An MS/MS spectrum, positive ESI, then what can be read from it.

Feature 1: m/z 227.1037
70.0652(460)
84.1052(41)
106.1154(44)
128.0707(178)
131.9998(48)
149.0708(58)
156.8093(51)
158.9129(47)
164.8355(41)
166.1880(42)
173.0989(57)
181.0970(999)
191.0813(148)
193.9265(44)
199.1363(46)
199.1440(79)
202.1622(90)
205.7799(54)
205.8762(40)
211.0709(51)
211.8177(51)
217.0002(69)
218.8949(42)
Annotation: Likely formula C10H14N2O4 ([M+H]+, ion C10H15N2O4+). Retention time: 2.1 min.
Structure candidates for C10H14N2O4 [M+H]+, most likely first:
  14% Cyclo(Pro-Glu), O=C(O)CCC1NC(=O)C2CCCN2C1=O
  7% Carbidopa, CC(Cc1ccc(O)c(O)c1)(NN)C(=O)O
  3% NC(CCCNC(=O)c1ccco1)C(=O)O (in silico)
  76% none of these
Peak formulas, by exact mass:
  m/z 211.0709 C9H11N2O4+ loss of CH4
  m/z 191.0813 C10H11N2O2+ loss of 2 H2O
  m/z 181.0970 C9H13N2O2+ loss of CH2O2
  m/z 149.0708 C8H9N2O+ loss of C2H6O3
  m/z 128.0707 C6H10NO2+ loss of C4H5NO2
  m/z 70.0652 C4H8N+ loss of C6H7NO4

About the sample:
Study organism: Actinobacteria
Dataset: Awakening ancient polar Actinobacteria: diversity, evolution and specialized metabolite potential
